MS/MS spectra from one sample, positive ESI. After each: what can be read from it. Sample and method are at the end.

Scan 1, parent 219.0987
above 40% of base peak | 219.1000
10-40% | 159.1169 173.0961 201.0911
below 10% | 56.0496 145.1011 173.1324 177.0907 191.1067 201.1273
Ion formula C11H16NaO3+; adduct and structure open. This ion alone may not settle the call. Eluted at 804 s.

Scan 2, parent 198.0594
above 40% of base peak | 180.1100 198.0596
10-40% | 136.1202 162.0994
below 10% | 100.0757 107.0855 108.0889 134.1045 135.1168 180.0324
Ion formula probably C6H13FNO3S+. This spectrum alone may not be enough to confirm it. Eluted at 805 s.

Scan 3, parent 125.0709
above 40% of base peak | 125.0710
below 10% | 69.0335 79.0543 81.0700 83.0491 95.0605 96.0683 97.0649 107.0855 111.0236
C6H9N2O+; most likely C6H8N2O as [M+H]+. No structure assigned. Eluted at 806 s.
Ranked candidates for C6H8N2O [M+H]+: Cn1cnc(CC=O)c1, p=0.23; 2-(3-methylimidazol-4-yl)acetaldehyde, Cn1cncc1CC=O, p=0.07; none of these, p=0.70
Peak formulas, by exact mass: 69.0335: C4H5O+ loss of C2H4N2; 83.0491: C5H7O+ loss of CH2N2; 95.0605: C5H7N2+ loss of CH2O; 125.0710: C6H9N2O+ precursor

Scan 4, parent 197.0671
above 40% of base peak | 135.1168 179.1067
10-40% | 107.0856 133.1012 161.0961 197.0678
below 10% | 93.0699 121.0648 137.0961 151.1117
No formula scored well. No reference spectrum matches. Eluted at 805 s.

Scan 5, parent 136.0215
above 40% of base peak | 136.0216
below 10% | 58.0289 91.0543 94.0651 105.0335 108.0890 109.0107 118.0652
Ion formula C7H6NS+; adduct and structure open. This scan alone may not settle the call. Eluted at 804 s.

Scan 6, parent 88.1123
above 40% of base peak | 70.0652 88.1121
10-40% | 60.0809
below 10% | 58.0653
C5H14N+; most likely C5H13N as [M+H]+. No structure assigned. Eluted at 804 s.

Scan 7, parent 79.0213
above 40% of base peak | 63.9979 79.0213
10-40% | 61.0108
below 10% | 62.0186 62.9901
[M+H]+ of C2H6OS: Dimethyl sulfoxide, C[S+](C)[O-]. Eluted at 807 s.
Ranked candidates for C2H6OS [M+H]+: Dimethyl sulfoxide, C[S+](C)[O-], p=0.90; none of these, p=0.10
Peak formulas, by exact mass: 61.0108: C2H5S+ loss of H2O; 79.0213: C2H7OS+ precursor

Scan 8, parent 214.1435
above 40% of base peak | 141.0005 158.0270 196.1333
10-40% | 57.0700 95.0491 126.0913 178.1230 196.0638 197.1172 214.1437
C11H20NO3+; most likely C11H19NO3 as [M+H]+. No structure assigned. This scan alone may not settle the call. Eluted at 803 s.
Peak formulas, by exact mass: 57.0700: C4H9+; 95.0491: C6H7O+; 126.0913: C7H12NO+ loss of C4H8O2; 178.1230: C11H16NO+ loss of 2 H2O; 196.1333: C11H18NO2+ loss of H2O; 197.1172: C11H17O3+ loss of NH3; 214.1437: C11H20NO3+ precursor

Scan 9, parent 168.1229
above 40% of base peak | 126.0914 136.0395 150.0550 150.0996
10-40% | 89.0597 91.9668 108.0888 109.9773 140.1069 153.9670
Ion formula probably C6H18NO4+. This ion alone may not settle the call. Eluted at 805 s.

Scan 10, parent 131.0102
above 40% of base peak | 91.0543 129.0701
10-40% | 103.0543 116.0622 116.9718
No formula scored well. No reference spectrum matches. Eluted at 805 s.

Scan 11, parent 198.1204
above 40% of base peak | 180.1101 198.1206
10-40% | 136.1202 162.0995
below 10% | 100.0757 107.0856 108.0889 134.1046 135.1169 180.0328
Ion formula C11H17O3+; adduct and structure open. The selected precursor is its M+1 isotope peak. Eluted at 803 s.

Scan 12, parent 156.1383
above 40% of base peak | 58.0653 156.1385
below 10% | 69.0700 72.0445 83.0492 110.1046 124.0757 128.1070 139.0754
Tentatively Triacetonamine, CC1(C)CC(=O)CC(C)(C)N1 or a related isomer (C9H17NO, [M+H]+). Likely class: Piperidines. Eluted at 808 s.
Ranked candidates for C9H17NO [M+H]+: Triacetonamine, CC1(C)CC(=O)CC(C)(C)N1, p=0.44; none of these, p=0.56
Peak formulas, by exact mass: 58.0653: C3H8N+ loss of C6H10O; 72.0445: C3H6NO+ loss of C6H12; 83.0492: C5H7O+ loss of C4H11N; 128.1070: C7H14NO+ loss of C2H4; 156.1385: C9H18NO+ precursor

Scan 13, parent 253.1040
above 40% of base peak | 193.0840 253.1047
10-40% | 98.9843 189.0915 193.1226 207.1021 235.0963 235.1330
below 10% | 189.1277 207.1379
C11H18NaO5+; most likely C11H18O5 as [M+Na]+. No structure assigned. This scan alone may not settle the call. Eluted at 808 s.
Peak formulas, by exact mass: 193.0840: C9H14NaO3+ loss of C2H4O2; 253.1047: C11H18NaO5+ precursor

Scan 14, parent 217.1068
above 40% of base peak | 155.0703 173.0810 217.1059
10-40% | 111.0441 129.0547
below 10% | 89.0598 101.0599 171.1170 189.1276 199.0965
Tentatively Lactone G (AA-DEG), O=C1CCCCC(=O)OCCOCCO1 or a related isomer (C10H16O5, [M+H]+). Eluted at 809 s.
Ranked candidates for C10H16O5 [M+H]+: Lactone G (AA-DEG), O=C1CCCCC(=O)OCCOCCO1, p=0.46; none of these, p=0.54
Peak formulas, by exact mass: 89.0598: C4H9O2+; 101.0599: C5H9O2+; 111.0441: C6H7O2+; 129.0547: C6H9O3+ loss of C4H8O2; 155.0703: C8H11O3+ loss of C2H6O2; 173.0810: C8H13O4+ loss of C2H4O; 199.0965: C10H15O4+ loss of H2O; 217.1059: C10H17O5+ precursor

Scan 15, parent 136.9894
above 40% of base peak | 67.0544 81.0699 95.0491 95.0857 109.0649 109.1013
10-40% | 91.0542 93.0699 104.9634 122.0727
Reads as iron adduct ion (FeC2H9O3+). This scan alone may not settle the call. Eluted at 806 s.

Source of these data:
Instrument: Q Exactive HF
Preparation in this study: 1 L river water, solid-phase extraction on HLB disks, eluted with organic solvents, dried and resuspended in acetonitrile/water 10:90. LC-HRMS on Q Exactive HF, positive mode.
Material: river surface water
Method: LC-HRMS Q Exactive HF, positive mode
Setting: river, Luxembourg monitoring
Extract: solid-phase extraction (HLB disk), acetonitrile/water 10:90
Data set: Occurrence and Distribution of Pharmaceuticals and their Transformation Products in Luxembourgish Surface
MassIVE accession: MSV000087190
